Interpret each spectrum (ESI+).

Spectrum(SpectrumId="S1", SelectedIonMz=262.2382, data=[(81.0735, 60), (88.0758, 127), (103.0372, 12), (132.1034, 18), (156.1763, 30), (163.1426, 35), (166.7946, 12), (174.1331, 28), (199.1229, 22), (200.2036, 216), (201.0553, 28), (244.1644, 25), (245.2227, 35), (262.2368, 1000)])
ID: Ion formula C14H32NO3+; adduct and structure open. A better scan would help confirm this. RT = 2.9 min

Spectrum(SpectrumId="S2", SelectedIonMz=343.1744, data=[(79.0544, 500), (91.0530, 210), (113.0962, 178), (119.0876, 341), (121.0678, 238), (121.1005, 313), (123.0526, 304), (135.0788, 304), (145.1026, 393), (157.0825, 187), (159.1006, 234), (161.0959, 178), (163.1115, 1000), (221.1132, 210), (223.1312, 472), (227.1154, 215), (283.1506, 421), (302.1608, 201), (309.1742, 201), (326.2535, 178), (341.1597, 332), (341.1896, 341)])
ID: Tentative composition C17H27O7+. A better scan would help confirm this. RT = 3.1 min

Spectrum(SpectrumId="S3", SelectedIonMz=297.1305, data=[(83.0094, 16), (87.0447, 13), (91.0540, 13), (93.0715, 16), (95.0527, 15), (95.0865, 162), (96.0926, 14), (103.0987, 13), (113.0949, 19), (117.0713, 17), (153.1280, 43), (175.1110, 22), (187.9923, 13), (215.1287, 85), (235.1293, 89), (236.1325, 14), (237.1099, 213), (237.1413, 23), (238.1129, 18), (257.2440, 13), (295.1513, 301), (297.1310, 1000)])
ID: C13H22NaO6+; most likely C13H22O6 as [M+Na]+. No structure assigned. A better scan would help confirm this. Estimated probability 0.91. RT = 3.2 min.
Candidates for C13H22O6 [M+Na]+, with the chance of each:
  2,2-bis(acetyloxymethyl)pentyl acetate, CCCC(COC(C)=O)(COC(C)=O)COC(C)=O, p=0.17
  (3,5-diacetyloxy-2,4-dimethylpentyl) acetate, CC(=O)OCC(C)C(OC(C)=O)C(C)COC(C)=O, p=0.08
  not listed, p=0.75
Assigned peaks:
  297.1310 C13H22NaO6+ precursor
  237.1099 C11H18NaO4+
  215.1287 C11H19O4+
  175.1110 C12H15O+
  153.1280 C10H17O+
  95.0865 C7H11+
  91.0540 C7H7+
  87.0447 C4H7O2+

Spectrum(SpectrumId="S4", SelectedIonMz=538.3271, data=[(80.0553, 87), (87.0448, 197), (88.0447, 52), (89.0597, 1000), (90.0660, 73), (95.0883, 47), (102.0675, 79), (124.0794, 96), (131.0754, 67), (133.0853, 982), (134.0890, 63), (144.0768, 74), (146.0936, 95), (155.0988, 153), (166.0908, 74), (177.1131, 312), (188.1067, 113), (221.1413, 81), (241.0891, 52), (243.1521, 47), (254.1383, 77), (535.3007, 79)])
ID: Small ions: 144.0768 C5H10N3O2+, 89.0597 C4H9O2+, 87.0448 C4H7O2+. Formula: undetermined. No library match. RT = 2.8 min

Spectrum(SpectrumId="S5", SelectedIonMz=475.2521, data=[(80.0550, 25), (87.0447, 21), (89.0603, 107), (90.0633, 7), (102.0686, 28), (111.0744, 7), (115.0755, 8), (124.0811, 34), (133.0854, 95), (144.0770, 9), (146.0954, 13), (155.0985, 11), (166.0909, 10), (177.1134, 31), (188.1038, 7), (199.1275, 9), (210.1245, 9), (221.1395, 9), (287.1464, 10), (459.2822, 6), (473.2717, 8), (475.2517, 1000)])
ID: Tentative composition C21H40NaO10+. Another ion of the same compound would help confirm this. Estimated probability 0.72. RT = 2.9 min.
Assigned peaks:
  475.2517 C21H40NaO10+ precursor
  287.1464 C12H24NaO6+
  221.1395 C10H21O5+
  177.1134 C8H17O4+
  133.0854 C6H13O3+
  115.0755 C6H11O2+
  89.0603 C4H9O2+
  87.0447 C4H7O2+

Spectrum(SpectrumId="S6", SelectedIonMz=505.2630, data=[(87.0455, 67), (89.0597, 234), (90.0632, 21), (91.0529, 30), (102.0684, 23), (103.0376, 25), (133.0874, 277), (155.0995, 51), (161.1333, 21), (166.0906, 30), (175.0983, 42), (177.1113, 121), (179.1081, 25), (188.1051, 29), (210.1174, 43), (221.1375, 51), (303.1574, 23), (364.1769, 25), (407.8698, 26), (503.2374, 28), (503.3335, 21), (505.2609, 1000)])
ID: Small ions: 161.1333 C12H17+, 89.0597 C4H9O2+. Formula: undetermined. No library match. RT = 2.8 min

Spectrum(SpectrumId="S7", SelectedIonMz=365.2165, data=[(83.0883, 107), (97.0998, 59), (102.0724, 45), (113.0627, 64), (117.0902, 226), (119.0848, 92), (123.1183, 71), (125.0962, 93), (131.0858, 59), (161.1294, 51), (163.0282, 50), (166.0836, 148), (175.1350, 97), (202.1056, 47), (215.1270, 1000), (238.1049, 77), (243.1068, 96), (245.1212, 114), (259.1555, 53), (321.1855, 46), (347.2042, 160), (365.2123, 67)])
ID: Ion formula C17H33O8+; adduct and structure open. A better scan would help confirm this. RT = 2.9 min

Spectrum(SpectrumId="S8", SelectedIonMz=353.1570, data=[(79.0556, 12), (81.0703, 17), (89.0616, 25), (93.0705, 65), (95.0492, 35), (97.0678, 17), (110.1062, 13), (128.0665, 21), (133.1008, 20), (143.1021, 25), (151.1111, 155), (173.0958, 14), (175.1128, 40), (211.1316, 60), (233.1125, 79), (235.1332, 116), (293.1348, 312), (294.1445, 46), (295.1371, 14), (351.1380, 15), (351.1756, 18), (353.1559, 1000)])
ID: Tentative composition C16H26NaO7+. A better scan would help confirm this. Estimated probability 0.88. RT = 3.1 min.
Assigned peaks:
  353.1559 C16H26NaO7+ precursor
  235.1332 C14H19O3+
  211.1316 C10H20NaO3+
  175.1128 C12H15O+
  173.0958 C12H13O+
  151.1111 C10H15O+
  133.1008 C10H13+
  95.0492 C6H7O+
  93.0705 C7H9+
  81.0703 C6H9+

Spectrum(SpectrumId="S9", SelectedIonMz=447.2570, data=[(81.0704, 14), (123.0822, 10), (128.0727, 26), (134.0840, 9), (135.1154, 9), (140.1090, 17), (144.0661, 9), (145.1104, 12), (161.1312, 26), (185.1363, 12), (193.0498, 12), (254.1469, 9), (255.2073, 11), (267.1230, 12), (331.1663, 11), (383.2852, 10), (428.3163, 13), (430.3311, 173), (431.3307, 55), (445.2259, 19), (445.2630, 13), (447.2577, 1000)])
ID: Tentative composition C20H40NaO9+. Another ion of the same compound would help confirm this. RT = 3.1 min

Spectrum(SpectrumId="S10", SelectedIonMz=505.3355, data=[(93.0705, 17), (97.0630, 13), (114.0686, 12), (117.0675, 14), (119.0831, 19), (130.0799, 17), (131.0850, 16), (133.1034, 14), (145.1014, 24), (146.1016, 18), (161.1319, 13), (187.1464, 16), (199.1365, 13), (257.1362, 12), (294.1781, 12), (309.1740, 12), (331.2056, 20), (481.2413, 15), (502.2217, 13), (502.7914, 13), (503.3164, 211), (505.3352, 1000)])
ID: Tentative composition C24H50NaO9+. Another ion of the same compound would help confirm this. RT = 3.2 min

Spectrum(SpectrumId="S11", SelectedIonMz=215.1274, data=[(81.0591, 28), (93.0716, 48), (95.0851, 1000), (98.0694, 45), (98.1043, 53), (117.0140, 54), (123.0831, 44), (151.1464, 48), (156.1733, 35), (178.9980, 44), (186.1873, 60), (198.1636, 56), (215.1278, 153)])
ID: C11H19O4+; most likely C11H18O4 as [M+H]+. No structure assigned. A better scan would help confirm this. Estimated probability 0.82. RT = 3.2 min.
Candidates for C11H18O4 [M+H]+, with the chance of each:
  [2-(acetyloxymethyl)cyclopentyl]methyl acetate, CC(=O)OCC1CCCC1COC(C)=O, p=0.09
  [1-(acetyloxymethyl)cyclopentyl]methyl acetate, CC(=O)OCC1(COC(C)=O)CCCC1, p=0.05
  [(1R,2R)-2-acetyloxycycloheptyl] acetate, CC(=O)OC1CCCCCC1OC(C)=O, p=0.03
  not listed, p=0.83
Assigned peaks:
  215.1278 C11H19O4+ precursor
  95.0851 C7H11+

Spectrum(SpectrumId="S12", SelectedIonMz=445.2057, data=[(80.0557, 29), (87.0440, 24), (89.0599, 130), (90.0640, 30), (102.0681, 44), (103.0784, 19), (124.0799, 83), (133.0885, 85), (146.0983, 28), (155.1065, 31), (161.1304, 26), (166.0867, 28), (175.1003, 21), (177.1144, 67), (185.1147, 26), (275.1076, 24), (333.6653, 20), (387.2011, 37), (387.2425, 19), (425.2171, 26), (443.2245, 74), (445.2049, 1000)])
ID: Small ions: 89.0599 C4H9O2+, 87.0440 C4H7O2+. Formula: undetermined. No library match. RT = 2.9 min

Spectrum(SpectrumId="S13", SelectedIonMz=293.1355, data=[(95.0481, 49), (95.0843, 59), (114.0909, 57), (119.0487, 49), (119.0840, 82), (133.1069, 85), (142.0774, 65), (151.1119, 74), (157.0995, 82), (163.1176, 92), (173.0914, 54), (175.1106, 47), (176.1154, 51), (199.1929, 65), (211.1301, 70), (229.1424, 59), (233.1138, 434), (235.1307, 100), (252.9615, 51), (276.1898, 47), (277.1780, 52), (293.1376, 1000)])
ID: Tentative composition C14H22NaO5+. RT = 3.1 min

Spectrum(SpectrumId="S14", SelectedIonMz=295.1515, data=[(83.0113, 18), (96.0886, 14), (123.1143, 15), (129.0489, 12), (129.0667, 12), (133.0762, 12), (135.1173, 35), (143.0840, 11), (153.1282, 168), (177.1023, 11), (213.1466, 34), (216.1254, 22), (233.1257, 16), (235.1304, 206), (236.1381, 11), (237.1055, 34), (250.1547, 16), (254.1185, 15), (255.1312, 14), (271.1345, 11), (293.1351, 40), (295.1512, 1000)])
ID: Tentative composition C14H24NaO5+. Estimated probability 0.85. RT = 3.2 min.
Candidates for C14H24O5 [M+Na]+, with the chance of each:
  CC(=O)OC1CC(C(C)(C)O)C(OC(C)=O)CC1C, p=0.20
  CCCC1(CC)OC(OC(C)=O)C(OC(C)=O)C1C, p=0.04
  not listed, p=0.76
Assigned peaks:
  295.1512 C14H24NaO5+ precursor
  235.1304 C12H20NaO3+
  213.1466 C10H22NaO3+
  153.1282 C10H17O+
  135.1173 C10H15+
  83.0113 C2H4NaO2+

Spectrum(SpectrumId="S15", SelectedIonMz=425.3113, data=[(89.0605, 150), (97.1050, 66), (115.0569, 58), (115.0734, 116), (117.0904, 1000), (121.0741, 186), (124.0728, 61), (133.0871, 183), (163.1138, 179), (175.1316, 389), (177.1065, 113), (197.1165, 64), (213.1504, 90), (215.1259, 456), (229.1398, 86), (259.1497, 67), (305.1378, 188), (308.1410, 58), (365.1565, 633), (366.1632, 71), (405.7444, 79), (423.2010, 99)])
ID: Tentatively PPG (7), CC(O)COC(C)COC(C)COC(C)COC(C)COC(C)COC(C)CO (C21H44O8, [M+H]+). RT = 3.0 min

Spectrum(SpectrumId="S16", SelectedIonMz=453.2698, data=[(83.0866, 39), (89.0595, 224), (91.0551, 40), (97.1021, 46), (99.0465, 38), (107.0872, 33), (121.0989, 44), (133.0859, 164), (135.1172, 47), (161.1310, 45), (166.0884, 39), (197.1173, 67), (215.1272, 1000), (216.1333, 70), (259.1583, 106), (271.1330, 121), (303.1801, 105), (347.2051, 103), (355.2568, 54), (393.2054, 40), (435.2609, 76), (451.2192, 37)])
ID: C21H41O10+; most likely C21H40O10 as [M+H]+. No structure assigned. Estimated probability 0.82. RT = 2.9 min.
Candidates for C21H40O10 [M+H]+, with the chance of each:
  O=C(O)CCCCCCCC(=O)OCCOCCOCCOCCOCCOCCO (in silico), p=0.20
  not listed, p=0.80
Assigned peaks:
  435.2609 C21H39O9+
  303.1801 C15H27O6+
  215.1272 C11H19O4+
  197.1173 C11H17O3+
  135.1172 C10H15+
  133.0859 C6H13O3+
  97.1021 C7H13+
  89.0595 C4H9O2+

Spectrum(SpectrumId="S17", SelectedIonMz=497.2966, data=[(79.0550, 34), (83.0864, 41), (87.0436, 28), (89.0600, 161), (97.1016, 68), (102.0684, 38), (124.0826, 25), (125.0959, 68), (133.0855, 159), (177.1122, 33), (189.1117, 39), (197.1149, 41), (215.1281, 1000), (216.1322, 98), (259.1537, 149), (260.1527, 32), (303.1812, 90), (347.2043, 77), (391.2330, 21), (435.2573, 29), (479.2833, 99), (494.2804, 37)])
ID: C23H45O11+; most likely C23H44O11 as [M+H]+. No structure assigned. Estimated probability 0.84. RT = 2.9 min.
Candidates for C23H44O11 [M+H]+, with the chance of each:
  O=C(CCCCCCCC(=O)OCCOCCOCCOCCO)OCCOCCOCCO (in silico), p=0.08
  O=C(O)CCCCCCCC(=O)OCCOCCOCCOCCOCCOCCOCCO (in silico), p=0.05
  not listed, p=0.87
Assigned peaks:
  303.1812 C15H27O6+
  259.1537 C13H23O5+
  215.1281 C11H19O4+
  133.0855 C6H13O3+
  125.0959 C8H13O+
  97.1016 C7H13+
  89.0600 C4H9O2+
  83.0864 C6H11+

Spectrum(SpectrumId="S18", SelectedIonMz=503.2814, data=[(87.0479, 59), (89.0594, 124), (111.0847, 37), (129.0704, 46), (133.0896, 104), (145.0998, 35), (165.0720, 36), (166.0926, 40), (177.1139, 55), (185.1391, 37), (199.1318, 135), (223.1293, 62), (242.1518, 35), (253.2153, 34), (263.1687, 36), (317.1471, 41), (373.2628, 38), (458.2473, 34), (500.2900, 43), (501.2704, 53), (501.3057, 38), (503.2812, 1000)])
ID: Small ions: 129.0704 C10H9+, 89.0594 C4H9O2+. Formula: undetermined. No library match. RT = 3.1 min

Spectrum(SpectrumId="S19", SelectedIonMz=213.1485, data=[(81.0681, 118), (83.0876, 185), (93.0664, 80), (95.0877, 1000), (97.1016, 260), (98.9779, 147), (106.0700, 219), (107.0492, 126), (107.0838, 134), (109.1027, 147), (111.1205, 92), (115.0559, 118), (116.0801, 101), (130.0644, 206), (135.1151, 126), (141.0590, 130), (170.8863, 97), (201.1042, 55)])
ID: Tentative composition C12H21O3+. Much of the strong signal is not assigned to this ion. RT = 3.2 min

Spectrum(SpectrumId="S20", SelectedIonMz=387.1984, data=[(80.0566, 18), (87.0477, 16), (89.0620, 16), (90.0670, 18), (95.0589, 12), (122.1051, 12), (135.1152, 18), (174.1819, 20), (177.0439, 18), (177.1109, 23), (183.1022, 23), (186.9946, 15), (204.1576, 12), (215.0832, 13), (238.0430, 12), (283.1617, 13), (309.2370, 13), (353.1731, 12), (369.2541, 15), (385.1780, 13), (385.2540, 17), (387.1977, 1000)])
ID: Ion formula C17H32NaO8+; adduct and structure open. Another ion of the same compound would help confirm this. RT = 2.9 min

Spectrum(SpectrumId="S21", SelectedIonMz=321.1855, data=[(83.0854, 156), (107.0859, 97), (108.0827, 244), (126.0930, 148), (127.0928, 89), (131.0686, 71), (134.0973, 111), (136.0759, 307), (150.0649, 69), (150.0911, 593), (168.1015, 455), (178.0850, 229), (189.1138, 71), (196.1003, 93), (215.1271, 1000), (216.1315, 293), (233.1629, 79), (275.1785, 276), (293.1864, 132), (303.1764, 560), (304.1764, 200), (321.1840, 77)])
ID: Precursor loses H2O to 303.1764. Small ions: 134.0973 C9H12N+, 107.0859 C8H11+, 83.0854 C6H11+. Formula: undetermined. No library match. RT = 2.8 min

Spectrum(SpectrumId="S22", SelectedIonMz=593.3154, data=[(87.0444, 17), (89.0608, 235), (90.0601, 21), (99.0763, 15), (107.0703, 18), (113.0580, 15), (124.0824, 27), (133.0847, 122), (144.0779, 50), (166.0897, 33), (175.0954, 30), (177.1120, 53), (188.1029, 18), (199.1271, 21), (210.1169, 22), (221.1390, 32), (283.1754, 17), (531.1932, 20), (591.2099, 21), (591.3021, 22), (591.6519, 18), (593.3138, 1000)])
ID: Small ions: 107.0703 C4H11O3+, 87.0444 C4H7O2+. Formula: undetermined. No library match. RT = 2.9 min

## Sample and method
Source: Homo sapiens
MS platform: maXis
Preparation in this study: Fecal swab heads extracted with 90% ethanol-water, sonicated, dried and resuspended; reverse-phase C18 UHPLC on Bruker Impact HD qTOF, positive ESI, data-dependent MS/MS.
Extract: 90% ethanol-water
Material: feces (swab extract)
Project: AMG Veg 500 09222016
Keywords: fecal, American Gut, plant eaters
Accession: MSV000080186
